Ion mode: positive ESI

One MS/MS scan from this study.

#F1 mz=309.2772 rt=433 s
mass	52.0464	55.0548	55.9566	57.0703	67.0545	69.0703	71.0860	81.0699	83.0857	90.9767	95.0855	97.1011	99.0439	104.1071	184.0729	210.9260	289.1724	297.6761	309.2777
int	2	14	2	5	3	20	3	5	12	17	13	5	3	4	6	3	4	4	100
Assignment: Small ions: 104.1071 C5H14NO+, 99.0439 C5H7O2+, 97.1011 C7H13+, 95.0855 C7H11+, 83.0857 C6H11+, 81.0699 C6H9+, 71.0860 C5H11+, 69.0703 C5H9+, 67.0545 C5H7+, 57.0703 C4H9+, 55.0548 C4H7+. Commonly read as 104.1071 (choline), though other structures fit. No formula scored well. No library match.
